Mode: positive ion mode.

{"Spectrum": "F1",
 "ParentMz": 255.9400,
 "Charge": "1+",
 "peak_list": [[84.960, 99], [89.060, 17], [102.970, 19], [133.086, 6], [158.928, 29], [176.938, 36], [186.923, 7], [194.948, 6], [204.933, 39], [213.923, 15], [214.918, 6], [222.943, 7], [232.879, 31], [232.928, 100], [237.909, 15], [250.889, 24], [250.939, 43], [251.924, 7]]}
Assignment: Reads as inorganic or metal-containing ion. Observed at 8.5 min.

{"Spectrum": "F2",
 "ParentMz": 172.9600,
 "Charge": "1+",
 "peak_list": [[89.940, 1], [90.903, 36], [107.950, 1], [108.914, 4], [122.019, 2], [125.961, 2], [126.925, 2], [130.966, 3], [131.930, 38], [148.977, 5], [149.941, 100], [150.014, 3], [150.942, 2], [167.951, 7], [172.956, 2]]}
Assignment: Reads as inorganic or metal-containing ion. Observed at 8.5 min.

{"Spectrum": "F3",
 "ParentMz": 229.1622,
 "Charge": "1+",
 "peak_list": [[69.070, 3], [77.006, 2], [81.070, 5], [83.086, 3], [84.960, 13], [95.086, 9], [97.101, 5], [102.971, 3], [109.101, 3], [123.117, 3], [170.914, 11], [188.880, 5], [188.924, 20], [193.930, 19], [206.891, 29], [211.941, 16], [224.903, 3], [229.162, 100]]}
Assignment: Composition C13H25OS+; not identified further. A better scan would help confirm this. Observed at 8.6 min.

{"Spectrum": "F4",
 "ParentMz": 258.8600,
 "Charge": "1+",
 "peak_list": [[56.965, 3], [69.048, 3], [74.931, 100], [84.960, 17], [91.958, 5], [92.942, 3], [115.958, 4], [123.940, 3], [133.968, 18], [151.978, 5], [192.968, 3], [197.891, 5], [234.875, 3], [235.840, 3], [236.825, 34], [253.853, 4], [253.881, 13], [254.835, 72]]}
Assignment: Reads as inorganic or metal-containing ion. Observed at 8.5 min.

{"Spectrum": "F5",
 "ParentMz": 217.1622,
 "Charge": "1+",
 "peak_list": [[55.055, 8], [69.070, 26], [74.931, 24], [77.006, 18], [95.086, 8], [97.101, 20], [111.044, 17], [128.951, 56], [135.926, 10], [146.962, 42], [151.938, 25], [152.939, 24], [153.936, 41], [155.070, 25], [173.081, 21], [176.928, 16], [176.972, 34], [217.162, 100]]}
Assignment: Tentative composition C12H25OS+. A better scan would help confirm this. Much of the strong signal is not assigned to this ion. Observed at 8.5 min.

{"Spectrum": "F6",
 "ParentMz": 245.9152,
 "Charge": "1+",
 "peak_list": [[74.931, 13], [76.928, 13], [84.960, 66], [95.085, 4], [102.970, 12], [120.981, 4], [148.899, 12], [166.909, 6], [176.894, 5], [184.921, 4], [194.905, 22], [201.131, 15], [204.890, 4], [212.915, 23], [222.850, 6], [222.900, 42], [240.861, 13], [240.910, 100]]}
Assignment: Reads as inorganic or metal-containing ion. Observed at 8.5 min.

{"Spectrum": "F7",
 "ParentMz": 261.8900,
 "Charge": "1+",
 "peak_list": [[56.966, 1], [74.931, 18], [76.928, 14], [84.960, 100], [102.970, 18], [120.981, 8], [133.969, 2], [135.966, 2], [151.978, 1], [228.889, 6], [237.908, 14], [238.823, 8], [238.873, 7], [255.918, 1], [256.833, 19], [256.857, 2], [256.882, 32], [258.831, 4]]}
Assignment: Reads as inorganic or metal-containing ion. Observed at 8.5 min.

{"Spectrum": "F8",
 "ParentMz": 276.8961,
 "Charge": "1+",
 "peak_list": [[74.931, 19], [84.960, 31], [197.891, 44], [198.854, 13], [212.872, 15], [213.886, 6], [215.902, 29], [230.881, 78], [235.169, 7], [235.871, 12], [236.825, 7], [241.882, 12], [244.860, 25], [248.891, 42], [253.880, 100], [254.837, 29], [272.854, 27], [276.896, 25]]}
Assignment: Reads as inorganic or metal-containing ion. Observed at 8.5 min.

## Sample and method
Acquired on: Q Exactive
Method: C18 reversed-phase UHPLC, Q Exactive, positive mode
Run type: blank
Project: EMP 500 Metabolomics
